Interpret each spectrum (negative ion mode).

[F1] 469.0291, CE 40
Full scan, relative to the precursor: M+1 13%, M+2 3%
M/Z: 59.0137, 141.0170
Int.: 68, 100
Likely salt cluster ion: C12H18O12Na5-. Confidence 0.92. Elutes at 11.3 min.

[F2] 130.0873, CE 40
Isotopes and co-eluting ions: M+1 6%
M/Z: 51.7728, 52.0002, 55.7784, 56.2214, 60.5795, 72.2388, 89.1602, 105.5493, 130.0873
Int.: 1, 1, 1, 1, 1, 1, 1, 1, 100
The ion is C6H12NO2-. This scan alone may not settle the call. Elutes at 11.3 min.

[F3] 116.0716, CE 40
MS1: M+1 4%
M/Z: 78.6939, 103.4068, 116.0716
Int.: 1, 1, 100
Tentative composition C5H10NO2-. This scan alone may not settle the call. Elutes at 11.4 min.

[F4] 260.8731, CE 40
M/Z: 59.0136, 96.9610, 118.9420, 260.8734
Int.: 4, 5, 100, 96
Reads as inorganic or metal-containing ion. Confidence 0.65. Elutes at 11.2 min.

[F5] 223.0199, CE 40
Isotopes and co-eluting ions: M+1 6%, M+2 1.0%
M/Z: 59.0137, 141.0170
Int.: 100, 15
Likely salt cluster ion: C6H9O6Na2-. Confidence 0.97. Elutes at 11.5 min.

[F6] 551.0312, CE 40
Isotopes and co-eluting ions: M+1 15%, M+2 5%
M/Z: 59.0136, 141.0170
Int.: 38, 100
Likely salt cluster ion: C14H21O14Na6-. Confidence 0.94. Elutes at 11.5 min.

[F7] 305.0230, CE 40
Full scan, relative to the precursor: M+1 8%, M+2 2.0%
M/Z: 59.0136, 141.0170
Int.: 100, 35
Likely salt cluster ion: C8H12O8Na3-. Confidence 0.97. Elutes at 11.5 min.

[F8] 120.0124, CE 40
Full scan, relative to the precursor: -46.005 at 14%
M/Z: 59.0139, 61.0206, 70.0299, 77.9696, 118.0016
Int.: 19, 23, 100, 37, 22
ann: C2H3O2- (loss of CH3NS), -, C3H4NO- (loss of H2OS), -, -
Tentative composition C3H6NO2S-. Confidence 0.89. Elutes at 11.8 min.

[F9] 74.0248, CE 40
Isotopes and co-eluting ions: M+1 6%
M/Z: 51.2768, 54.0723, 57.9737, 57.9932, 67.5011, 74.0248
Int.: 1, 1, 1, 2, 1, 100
C2H4NO2-; most likely C2H5NO2 as [M-H]-. No structure assigned. Elutes at 11.7 min.

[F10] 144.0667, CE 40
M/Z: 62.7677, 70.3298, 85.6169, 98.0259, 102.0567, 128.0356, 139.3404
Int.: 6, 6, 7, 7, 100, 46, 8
ann: -, -, -, -, C4H8NO2- (loss of C2H2O), C5H6NO3- (loss of CH4), -
C6H10NO3-; most likely C6H11NO3 as [M-H]-. No structure assigned. Confidence 0.98. The spectrum may be mixed. Elutes at 11.4 min.
Structure candidates for C6H11NO3 [M-H]-, most likely first: 2-acetamidobutanoic acid, CCC(NC(C)=O)C(=O)O (8%); 2-amino-5-hydroxyhex-5-enoic acid, C=C(O)CCC(N)C(=O)O (6%); 4-acetamidobutanoate, CC(=O)NCCCC(=O)O (3%); not listed (83%)

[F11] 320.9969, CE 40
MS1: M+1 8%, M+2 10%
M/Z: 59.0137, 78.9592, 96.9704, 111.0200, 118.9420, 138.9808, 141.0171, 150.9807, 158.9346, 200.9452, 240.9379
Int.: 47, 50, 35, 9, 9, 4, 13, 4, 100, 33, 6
Likely salt cluster ion: C6H12O10PNa2-. Confidence 0.89. Elutes at 11.1 min.

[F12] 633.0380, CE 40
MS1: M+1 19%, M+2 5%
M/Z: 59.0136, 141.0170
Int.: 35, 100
Likely salt cluster ion: C16H24O16Na7-. Confidence 0.83. Elutes at 11.7 min.

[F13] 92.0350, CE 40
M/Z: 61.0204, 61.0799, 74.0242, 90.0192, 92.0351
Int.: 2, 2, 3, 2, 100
Tentative composition C2H6NO3-. Elutes at 11.5 min.

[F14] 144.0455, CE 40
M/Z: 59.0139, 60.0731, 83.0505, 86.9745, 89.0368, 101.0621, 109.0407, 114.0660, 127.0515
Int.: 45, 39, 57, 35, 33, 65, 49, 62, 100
Tentative composition C9H6NO-. Some main peaks are unassigned, so the spectrum may be mixed. The spectrum may be mixed. Elutes at 11.6 min.

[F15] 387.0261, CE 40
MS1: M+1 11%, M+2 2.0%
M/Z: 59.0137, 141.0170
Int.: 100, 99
Likely salt cluster ion: C10H15O10Na4-. Confidence 0.95. Elutes at 11.4 min.

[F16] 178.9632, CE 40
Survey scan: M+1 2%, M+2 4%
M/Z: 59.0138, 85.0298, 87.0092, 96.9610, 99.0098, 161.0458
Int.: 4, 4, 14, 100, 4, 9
Likely salt cluster ion: C2H4O6SNa-. Confidence 0.95. Elutes at 11.4 min.

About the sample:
Species: Mus musculus
MS platform: Thermo Q Exactive Orbitrap
Treatment: none (no isotopic labeling)
Material: embryonic stem cell derived eye organoids
Genotype: wild type
Strain: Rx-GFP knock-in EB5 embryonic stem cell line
Extract: 80% methanol
This injection: chromatography: HILIC; XBridge BEH Amide (100 x 3.0mm, 3.5um)
Dataset: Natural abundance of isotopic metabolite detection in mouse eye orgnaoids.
